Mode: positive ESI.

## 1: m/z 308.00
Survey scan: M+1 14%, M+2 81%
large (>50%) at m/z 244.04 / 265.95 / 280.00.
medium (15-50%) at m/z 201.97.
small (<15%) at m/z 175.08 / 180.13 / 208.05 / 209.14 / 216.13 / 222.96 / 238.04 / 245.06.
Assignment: Likely inorganic or metal-containing ion. A better scan would help confirm this. Retention 3361 s. Energy setting: 35.

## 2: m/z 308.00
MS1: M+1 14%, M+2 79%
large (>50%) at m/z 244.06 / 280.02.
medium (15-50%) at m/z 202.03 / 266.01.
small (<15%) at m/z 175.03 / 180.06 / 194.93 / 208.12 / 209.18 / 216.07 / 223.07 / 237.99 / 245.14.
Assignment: Likely inorganic or metal-containing ion. A better scan would help confirm this. Retention 3359 s. Energy setting: 35.

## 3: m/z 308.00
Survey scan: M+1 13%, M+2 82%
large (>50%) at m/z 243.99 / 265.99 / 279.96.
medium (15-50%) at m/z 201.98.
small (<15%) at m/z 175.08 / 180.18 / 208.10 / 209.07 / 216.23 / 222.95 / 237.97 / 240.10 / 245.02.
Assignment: Likely inorganic or metal-containing ion. Retention 3364 s. Energy setting: 35.

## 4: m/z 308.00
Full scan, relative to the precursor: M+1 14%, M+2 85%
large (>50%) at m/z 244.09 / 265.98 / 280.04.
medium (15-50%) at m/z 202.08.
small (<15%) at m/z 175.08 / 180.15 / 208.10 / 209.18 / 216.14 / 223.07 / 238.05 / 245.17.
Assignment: Likely inorganic or metal-containing ion. A better scan would help confirm this. Retention 3356 s. Energy setting: 35.

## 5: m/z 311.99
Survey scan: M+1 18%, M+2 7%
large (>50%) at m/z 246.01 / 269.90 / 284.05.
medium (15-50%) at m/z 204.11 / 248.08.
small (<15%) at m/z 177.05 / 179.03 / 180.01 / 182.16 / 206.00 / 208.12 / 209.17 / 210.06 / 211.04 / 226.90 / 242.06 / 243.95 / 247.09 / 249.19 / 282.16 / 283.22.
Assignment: Likely inorganic or metal-containing ion. A better scan would help confirm this. Retention 3360 s. Energy setting: 35.

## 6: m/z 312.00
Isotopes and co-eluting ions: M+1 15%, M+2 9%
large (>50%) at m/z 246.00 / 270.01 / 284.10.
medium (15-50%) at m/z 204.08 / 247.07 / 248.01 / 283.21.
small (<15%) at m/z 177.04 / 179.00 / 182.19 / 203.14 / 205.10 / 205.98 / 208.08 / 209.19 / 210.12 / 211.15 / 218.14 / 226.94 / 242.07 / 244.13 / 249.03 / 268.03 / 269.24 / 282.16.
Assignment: Likely inorganic or metal-containing ion. A better scan would help confirm this. Retention 3363 s. Energy setting: 35.

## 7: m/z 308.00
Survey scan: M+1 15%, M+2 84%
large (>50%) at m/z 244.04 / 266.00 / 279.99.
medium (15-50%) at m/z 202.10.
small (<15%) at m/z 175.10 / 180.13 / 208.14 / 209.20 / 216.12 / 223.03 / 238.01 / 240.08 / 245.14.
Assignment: Likely inorganic or metal-containing ion. A better scan would help confirm this. Retention 3355 s. Energy setting: 35.

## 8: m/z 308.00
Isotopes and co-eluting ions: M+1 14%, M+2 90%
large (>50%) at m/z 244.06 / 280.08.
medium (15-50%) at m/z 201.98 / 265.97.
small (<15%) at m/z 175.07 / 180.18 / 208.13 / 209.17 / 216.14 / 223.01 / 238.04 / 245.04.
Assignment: Likely inorganic or metal-containing ion. A better scan would help confirm this. Retention 3352 s. Energy setting: 35.

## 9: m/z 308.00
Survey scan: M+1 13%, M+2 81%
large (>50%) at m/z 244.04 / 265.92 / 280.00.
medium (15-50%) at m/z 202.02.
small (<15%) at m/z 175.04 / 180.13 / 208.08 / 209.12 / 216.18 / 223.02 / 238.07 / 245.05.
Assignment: Likely inorganic or metal-containing ion. A better scan would help confirm this. Retention 3353 s. Energy setting: 35.

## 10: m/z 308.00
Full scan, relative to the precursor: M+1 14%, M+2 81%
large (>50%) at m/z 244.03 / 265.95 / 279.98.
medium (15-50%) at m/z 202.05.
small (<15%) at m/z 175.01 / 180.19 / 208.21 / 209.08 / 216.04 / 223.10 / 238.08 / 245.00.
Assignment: Likely inorganic or metal-containing ion. A better scan would help confirm this. Retention 3362 s. Energy setting: 35.

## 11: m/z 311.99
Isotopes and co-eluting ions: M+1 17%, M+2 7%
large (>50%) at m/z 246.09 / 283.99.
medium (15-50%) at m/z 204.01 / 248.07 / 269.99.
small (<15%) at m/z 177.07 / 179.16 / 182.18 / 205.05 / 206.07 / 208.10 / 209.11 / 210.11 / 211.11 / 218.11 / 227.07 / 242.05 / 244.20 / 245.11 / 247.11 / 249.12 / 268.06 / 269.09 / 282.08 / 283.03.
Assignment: Likely inorganic or metal-containing ion. A better scan would help confirm this. Retention 3366 s. Energy setting: 35.

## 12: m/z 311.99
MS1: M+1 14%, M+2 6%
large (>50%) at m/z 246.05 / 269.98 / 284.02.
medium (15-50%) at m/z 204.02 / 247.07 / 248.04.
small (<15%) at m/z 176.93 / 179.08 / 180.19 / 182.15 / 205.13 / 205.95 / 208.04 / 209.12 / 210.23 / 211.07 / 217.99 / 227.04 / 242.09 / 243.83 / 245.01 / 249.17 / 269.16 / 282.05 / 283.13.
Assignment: Likely inorganic or metal-containing ion. A better scan would help confirm this. Retention 3364 s. Energy setting: 35.

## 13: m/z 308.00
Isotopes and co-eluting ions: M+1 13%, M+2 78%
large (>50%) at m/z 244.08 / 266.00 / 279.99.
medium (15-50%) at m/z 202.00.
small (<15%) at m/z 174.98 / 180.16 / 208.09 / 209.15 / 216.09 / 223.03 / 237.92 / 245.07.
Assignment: Likely inorganic or metal-containing ion. A better scan would help confirm this. Retention 3367 s. Energy setting: 35.

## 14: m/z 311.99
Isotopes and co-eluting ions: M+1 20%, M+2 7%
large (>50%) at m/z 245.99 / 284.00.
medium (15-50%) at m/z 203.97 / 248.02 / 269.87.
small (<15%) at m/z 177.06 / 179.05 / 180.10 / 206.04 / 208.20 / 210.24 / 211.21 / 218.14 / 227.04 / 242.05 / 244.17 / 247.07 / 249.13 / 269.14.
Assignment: Likely inorganic or metal-containing ion. A better scan would help confirm this. Retention 3367 s. Energy setting: 35.

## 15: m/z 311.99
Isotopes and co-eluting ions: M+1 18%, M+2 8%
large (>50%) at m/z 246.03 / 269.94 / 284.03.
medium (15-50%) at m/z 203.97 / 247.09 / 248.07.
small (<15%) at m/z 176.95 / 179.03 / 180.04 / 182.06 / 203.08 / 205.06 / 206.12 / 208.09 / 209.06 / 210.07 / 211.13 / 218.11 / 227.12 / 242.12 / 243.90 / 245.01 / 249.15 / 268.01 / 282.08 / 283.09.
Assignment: Likely inorganic or metal-containing ion. A better scan would help confirm this. Retention 3361 s. Energy setting: 35.

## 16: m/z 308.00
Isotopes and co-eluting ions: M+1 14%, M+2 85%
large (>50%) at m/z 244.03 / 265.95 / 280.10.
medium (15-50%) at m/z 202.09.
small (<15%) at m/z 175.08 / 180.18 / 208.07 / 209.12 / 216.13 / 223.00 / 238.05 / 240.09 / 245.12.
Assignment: Likely inorganic or metal-containing ion. A better scan would help confirm this. Retention 3358 s. Energy setting: 35.

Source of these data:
Organism listed for the study: Brassica oleracea var. capitata
Acquired on: LTQ-FT (Thermo Fisher Scientific)
Sample metadata: organism: Brassica oleracea var. capitata; cultivar: Kinkei201gou; tissue: leaf
Project: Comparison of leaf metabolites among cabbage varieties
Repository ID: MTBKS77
